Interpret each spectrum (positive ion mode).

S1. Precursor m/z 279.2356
[67.0548, 27 C5H7+ / 81.0708, 87 C6H9+ (C12H22O2 lost) / 95.0868, 100 C7H11+ (C11H20O2 lost) / 107.0889, 21 / 109.1024, 63 C8H13+ (C10H18O2 lost) / 121.1041, 18 / 123.1199, 28 / 135.1205, 18 / 149.1356, 18 / 279.2364, 19 C18H31O2+ precursor]
Result: Tentative composition C18H31O2+. tR 8.2 min.

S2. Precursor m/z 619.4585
[183.1759, 37 C12H23O+ / 257.2130, 39 C15H29O3+ / 381.3034, 51 / 399.3143, 43 C23H43O5+ / 421.2954, 85 / 439.3817, 86 / 440.3855, 27 / 461.3645, 26 / 540.0106, 49 / 619.4596, 100 C35H64NaO7+ precursor]
Result: Tentative composition C35H64NaO7+. tR 10.9 min.

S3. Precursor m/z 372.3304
[103.0533, 4 C8H7+ / 115.0576, 4 / 117.0727, 3 / 130.0660, 37 C9H8N+ / 131.0705, 5 / 133.0659, 3 C9H9O+ / 148.0766, 57 C9H10NO+ / 311.2977, 4 / 372.3300, 100 C25H42NO+ precursor]
Result: C25H42NO+; most likely C25H41NO as [M+H]+. No structure assigned. tR 9.5 min.
Possible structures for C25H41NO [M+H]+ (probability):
N-hexadecyl-3-phenylprop-2-enamide, CCCCCCCCCCCCCCCCNC(=O)C=Cc1ccccc1: 0.21
CCCCCCCCCCCCCCCC[N+]([O-])=CC=Cc1ccccc1 (in silico): 0.15
none of these: 0.64

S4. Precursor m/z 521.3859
[127.1122, 14 C8H15O+ / 155.1433, 8 C10H19O+ / 327.2561, 21 C19H35O4+ (C10H19NaO2 lost) / 328.2580, 7 / 349.2367, 12 C19H34NaO4+ (C10H20O2 lost) / 355.2889, 46 C21H39O4+ (C8H15NaO2 lost) / 356.2888, 9 / 377.2704, 21 C21H38NaO4+ (C8H16O2 lost) / 378.2712, 4 / 521.3852, 100 C29H54NaO6+ precursor]
Result: Tentative composition C29H54NaO6+. tR 10.7 min.

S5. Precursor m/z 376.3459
[85.1025, 18 C6H13+ / 95.0870, 46 C7H11+ / 109.1020, 28 C8H13+ / 123.1180, 15 C9H15+ / 137.1342, 11 C10H17+ / 249.2590, 14 C18H33+ (C3H13NO4 lost) / 267.2713, 38 C18H35O+ (C3H11NO3 lost) / 285.2814, 25 C18H37O2+ (C3H9NO2 lost) / 341.3084, 100 C21H41O3+ (H2O + NH3 lost) / 342.3122, 26]
Result: C21H46NO4+; most likely C21H42O4 as [M+NH4]+. No structure assigned. Likely class: Glycerolipids. tR 9.1 min.

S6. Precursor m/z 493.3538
[109.1026, 5 C8H13+ / 127.1129, 35 C8H15O+ / 128.1183, 3 / 327.2550, 78 / 328.2580, 17 / 349.2390, 27 C19H34NaO4+ (C8H16O2 lost) / 350.2429, 11 / 490.4144, 3 / 491.4108, 3 / 493.3542, 100 C27H50NaO6+ precursor]
Result: Tentative composition C27H50NaO6+. tR 10.3 min.

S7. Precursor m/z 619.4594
[237.1483, 17 / 383.3201, 8 C23H43O4+ / 419.2802, 10 C23H40NaO5+ / 421.2948, 5 / 439.3824, 7 / 475.9933, 4 / 477.9919, 10 / 540.0105, 19 / 558.0204, 6 / 619.4593, 100 C35H64NaO7+ precursor]
Result: Tentative composition C35H64NaO7+. This scan alone may not settle the call. tR 11.0 min.

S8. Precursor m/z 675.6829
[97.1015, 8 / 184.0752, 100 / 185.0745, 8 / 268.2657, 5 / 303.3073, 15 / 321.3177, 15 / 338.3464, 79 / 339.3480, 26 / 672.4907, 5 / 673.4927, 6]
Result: The ion at 338.3464 would be the monomer if this is a proton-bound dimer. By mass alone: 97.1015 C7H13+. Formula candidates: C44H87N2O2+ (score 0.11, explains 79%). tR 9.8 min.

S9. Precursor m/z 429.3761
[149.0974, 13 C10H13O+ / 163.1136, 17 C11H15O+ / 165.0925, 100 C10H13O2+ / 166.0959, 11 / 167.0718, 19 / 177.0923, 23 C11H13O2+ / 191.1080, 18 C12H15O2+ / 205.1243, 20 C13H17O2+ / 219.1399, 13 C14H19O2+ / 429.3756, 17 C29H49O2+ precursor]
Result: C29H49O2+; most likely C29H48O2 as [M+H]+. No structure assigned. tR 10.7 min.
Possible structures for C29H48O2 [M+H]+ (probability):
C=C(C)CCCC(C)CCCC(C)CCCC1(C)CCc2c(C)c(O)c(C)c(C)c2O1: 0.30
C=C(C)C(CCC(C)CCCC(C)C)CCC1(C)CCc2c(C)c(O)c(C)c(C)c2O1: 0.03
none of these: 0.67

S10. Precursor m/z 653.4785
[184.0779, 2 / 317.2117, 10 / 318.2185, 2 / 337.2743, 3 / 339.2902, 3 / 355.3043, 2 C25H39O+ / 373.2369, 5 / 650.4763, 2 / 651.5245, 11 / 653.4804, 100 C39H66NaO6+ precursor]
Result: Tentative composition C39H66NaO6+. This scan alone may not settle the call. tR 10.5 min.

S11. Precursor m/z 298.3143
[102.0951, 4 / 256.2665, 18 C16H34NO+ (C3H6 lost) / 257.2739, 5 / 298.3142, 100 C19H40NO+ precursor]
Result: Likely 3-methylbutan-1-amine tetradecanoyl chloride, CCCCCCCCCCCCCC(=O)NCCC(C)C or a close isomer (C19H39NO, [M+H]+). Likely class: Fatty Acyls. This scan alone may not settle the call. tR 9.3 min.

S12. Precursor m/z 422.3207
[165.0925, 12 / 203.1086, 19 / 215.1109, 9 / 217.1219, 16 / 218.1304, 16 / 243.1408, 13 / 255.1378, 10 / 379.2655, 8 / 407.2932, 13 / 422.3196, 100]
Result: Not annotated. tR 10.6 min.

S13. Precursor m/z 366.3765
[83.0855, 35 C6H11+ / 95.0857, 29 C7H11+ / 97.1017, 30 C7H13+ / 114.0934, 42 C6H12NO+ / 121.1023, 23 C9H13+ / 135.1183, 26 C10H15+ / 144.1389, 100 C8H18NO+ / 149.1334, 47 C11H17+ / 331.3373, 35 C24H43+ (H2O + NH3 lost) / 366.3763, 65 C24H48NO+ precursor]
Result: Likely the lipid FA 24:1 amide (C24H47NO, [M+H]+). tR 10.3 min.

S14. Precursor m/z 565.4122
[109.1003, 3 / 310.3127, 4 / 343.2475, 8 / 365.2339, 10 C19H34NaO5+ / 383.3145, 16 / 399.3110, 7 / 405.3051, 8 / 421.2957, 16 C23H42NaO5+ (C8H16O2 lost) / 563.3937, 13 / 565.4133, 100 C31H58NaO7+ precursor]
Result: Tentative composition C31H58NaO7+. tR 10.0 min.

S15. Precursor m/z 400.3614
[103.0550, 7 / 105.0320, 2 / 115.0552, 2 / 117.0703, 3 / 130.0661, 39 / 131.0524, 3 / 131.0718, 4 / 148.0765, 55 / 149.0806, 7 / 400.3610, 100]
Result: Formula candidates: C27H46NO+ (score 0.77, explains 69%); C24H50NOS+ (score 0.23, explains 74%). The first would be C27H45NO as [M+H]+. Under C27H46NO+: assigned ions: 148.0765 C9H10NO+, 130.0661 C9H8N+, 117.0703 C9H9+, 103.0550 C8H7+. tR 10.2 min.

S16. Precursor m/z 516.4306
[99.0801, 15 C6H11O+ / 109.1031, 14 C8H13+ / 127.1131, 36 C8H15O+ / 183.1755, 31 C12H23O+ / 299.2235, 97 C17H31O4+ / 321.2032, 15 / 355.2872, 100 C21H39O4+ (C8H19NO2 lost) / 356.2918, 12 / 377.2698, 12 / 383.3196, 89 C23H43O4+ (C6H15NO2 lost)]
Result: Tentative composition C29H58NO6+. tR 10.8 min.

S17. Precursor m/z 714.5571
[250.2552, 11 C17H32N+ / 262.2552, 100 C18H32N+ / 263.2585, 21 / 280.2668, 14 C18H34NO+ / 516.4816, 22 C34H62NO2+ (C6H14O7 lost) / 517.4852, 9 / 518.4969, 6 C34H64NO2+ (C6H12O7 lost) / 534.4925, 18 C34H64NO3+ (C6H12O6 lost) / 535.4969, 7 / 696.5468, 7 C40H74NO8+ (H2O lost)]
Result: Tentatively the lipid HexCer 34:2;O3 (C40H75NO9, [M+H]+). tR 9.9 min.

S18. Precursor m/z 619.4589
[181.0860, 16 / 183.1759, 14 C12H23O+ / 257.2132, 20 C15H29O3+ / 381.3035, 21 C23H41O4+ / 399.3146, 20 C23H43O5+ / 419.2805, 24 C23H40NaO5+ / 421.2965, 37 / 439.3830, 42 C27H51O4+ (C8H13NaO3 lost) / 540.0118, 35 / 619.4592, 100 C35H64NaO7+ precursor]
Result: Tentative composition C35H64NaO7+. tR 10.9 min.

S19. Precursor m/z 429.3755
[137.0965, 6 C9H13O+ / 149.0976, 14 C10H13O+ / 163.1130, 14 C11H15O+ / 165.0922, 100 C10H13O2+ / 166.0945, 11 / 177.0919, 24 C11H13O2+ / 191.1074, 19 C12H15O2+ / 205.1240, 18 C13H17O2+ / 219.1389, 12 C14H19O2+ / 429.3756, 17 C29H49O2+ precursor]
Result: C29H49O2+; most likely C29H48O2 as [M+H]+. No structure assigned. Likely class: Prenol lipids. tR 10.5 min.
Possible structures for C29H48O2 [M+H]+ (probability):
C=C(C)CCCC(C)CCCC(C)CCCC1(C)CCc2c(C)c(O)c(C)c(C)c2O1: 0.30
C=C(C)C(CCC(C)CCCC(C)C)CCC1(C)CCc2c(C)c(O)c(C)c(C)c2O1: 0.03
none of these: 0.67

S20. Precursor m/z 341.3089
[71.0876, 8 / 85.1020, 7 C6H13+ / 95.0876, 16 C7H11+ / 97.1014, 12 C7H13+ / 109.1021, 7 C8H13+ / 137.1350, 6 / 284.2979, 8 / 285.2824, 18 C18H37O2+ (C3H4O lost) / 324.3303, 11 / 341.3090, 100 C21H41O3+ precursor]
Result: Tentatively the lipid MG 18:0 (C21H42O4, [M+H-H2O]+). This scan alone may not settle the call. tR 9.0 min.

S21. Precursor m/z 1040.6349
[220.0387, 15 / 448.1245, 4 / 466.1336, 6 / 575.5068, 100 C37H67O4+ / 576.5099, 40 / 577.5142, 9 / 794.5363, 19 / 795.5425, 11 / 1022.6248, 4 C51H93NO17P+ (H2O lost) / 1040.6349, 7 C51H95NO18P+ precursor]
Result: C51H95NO18P+; most likely C51H94NO18P as [M+H]+. No structure assigned. tR 10.4 min.

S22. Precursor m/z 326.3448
[74.0547, 2 / 266.2881, 2 C18H36N+ (C3H8O lost) / 284.2975, 34 C18H38NO+ (C3H6 lost) / 285.3001, 13 / 324.3253, 5 / 326.3446, 100 C21H44NO+ precursor]
Result: Tentative composition C21H44NO+. tR 9.8 min.
Possible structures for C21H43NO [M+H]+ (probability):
16-methyl-N-propan-2-ylheptadecanamide, CC(C)CCCCCCCCCCCCCCC(=O)NC(C)C: 0.22
N-propan-2-yloctadecanamide, CCCCCCCCCCCCCCCCCC(=O)NC(C)C: 0.06
none of these: 0.72

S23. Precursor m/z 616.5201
[181.0851, 36 C10H13O3+ / 183.1762, 38 C12H23O+ / 257.2131, 40 C15H29O3+ / 381.3035, 62 / 397.2977, 42 / 399.3132, 28 C23H43O5+ / 419.2802, 51 / 421.2955, 28 / 439.3824, 100 C27H51O4+ (C8H19NO3 lost) / 440.3853, 23]
Result: Tentative composition C35H70NO7+. tR 10.9 min.

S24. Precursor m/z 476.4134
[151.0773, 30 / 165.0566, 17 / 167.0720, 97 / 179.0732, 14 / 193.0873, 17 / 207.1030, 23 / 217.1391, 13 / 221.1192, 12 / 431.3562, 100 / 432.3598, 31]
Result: Losses from the precursor: C2H7N to 431.3562. Formula candidates: C30H54NO3+ (score 0.53, explains 92%). The first would be C30H53NO3 as [M+H]+. Under C30H54NO3+: fragments: 431.3562 C28H47O3+, 221.1192 C13H17O3+, 207.1030 C12H15O3+, 193.0873 C11H13O3+, 167.0720 C9H11O3+, 165.0566 C9H9O3+, 151.0773 C9H11O2+. tR 10.7 min.

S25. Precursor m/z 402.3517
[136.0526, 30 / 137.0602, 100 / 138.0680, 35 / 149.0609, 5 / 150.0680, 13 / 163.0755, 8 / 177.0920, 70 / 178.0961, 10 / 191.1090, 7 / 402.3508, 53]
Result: Formula candidates: C23H49NO2P+ (score 0.30, explains 92%). tR 10.6 min.

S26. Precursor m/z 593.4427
[211.1319, 4 / 371.2821, 4 / 383.3175, 10 / 384.3237, 3 / 393.2633, 9 C21H38NaO5+ / 405.3011, 5 C23H42NaO4+ (C10H20O3 lost) / 427.3450, 6 / 449.3257, 11 C25H46NaO5+ (C8H16O2 lost) / 591.4250, 13 / 593.4422, 100 C33H62NaO7+ precursor]
Result: The ion is C33H62NaO7+. Likely class: Glycerolipids. This scan alone may not settle the call. tR 10.3 min.

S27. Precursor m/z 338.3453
[83.0864, 55 C6H11+ / 97.1020, 52 C7H13+ / 100.0768, 40 C5H10NO+ / 114.0917, 51 C6H12NO+ / 121.1028, 52 C9H13+ / 135.1184, 80 C10H15+ / 149.1333, 57 C11H17+ (C11H27NO lost) / 303.3081, 41 C22H39+ (H2O + NH3 lost) / 321.3182, 43 C22H41O+ (NH3 lost) / 338.3441, 100 C22H44NO+ precursor]
Result: Tentatively the lipid FA 22:1 amide (C22H43NO, [M+H]+). tR 9.7 min.

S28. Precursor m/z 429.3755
[149.0981, 11 C10H13O+ / 163.1120, 12 C11H15O+ / 164.0842, 18 / 165.0919, 100 C10H13O2+ / 166.0955, 10 / 177.0919, 15 C11H13O2+ / 191.1086, 9 C12H15O2+ / 205.1257, 18 / 219.1373, 10 C14H19O2+ / 429.3770, 11 C29H49O2+ precursor]
Result: C29H49O2+; most likely C29H48O2 as [M+H]+. No structure assigned. Likely class: Prenol lipids. tR 10.6 min.
Possible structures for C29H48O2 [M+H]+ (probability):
C=C(C)CCCC(C)CCCC(C)CCCC1(C)CCc2c(C)c(O)c(C)c(C)c2O1: 0.30
C=C(C)C(CCC(C)CCCC(C)C)CCC1(C)CCc2c(C)c(O)c(C)c(C)c2O1: 0.03
none of these: 0.67

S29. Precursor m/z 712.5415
[227.1303, 11 C12H19O4+ / 231.2144, 9 / 243.2148, 9 / 248.2424, 11 / 260.2400, 100 C18H30N+ / 261.2424, 18 / 278.2515, 15 C18H32NO+ / 514.4661, 13 C34H60NO2+ (C6H14O7 lost) / 532.4748, 28 C34H62NO3+ (C6H12O6 lost) / 573.4922, 18 C37H65O4+ (C3H9NO5 lost)]
Result: Tentatively the lipid HexCer 34:3;O3 (C40H73NO9, [M+H]+). tR 9.6 min.

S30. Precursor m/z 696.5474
[250.2538, 10 C17H32N+ / 262.2553, 100 C18H32N+ / 263.2596, 24 / 280.2666, 14 C18H34NO+ / 516.4826, 24 C34H62NO2+ (C6H12O6 lost) / 518.4974, 12 C34H64NO2+ (C6H10O6 lost) / 534.4933, 8 C34H64NO3+ (C6H10O5 lost) / 597.4882, 14 C39H65O4+ (CH9NO4 lost) / 693.5330, 12 / 696.5491, 12 C40H74NO8+ precursor]
Result: Tentatively the lipid HexCer 34:3;O2 (C40H73NO8, [M+H]+). tR 9.9 min.

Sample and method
Source given for the study: food metagenome
Mass spectrometer: maXis
Material: food and beverage
Extract: ethanol
Method: C18 RP-UHPLC, Bruker maXis Impact Q-TOF, positive mode LC-MS/MS
Data set: Global Foodomics dataset 3500
MassIVE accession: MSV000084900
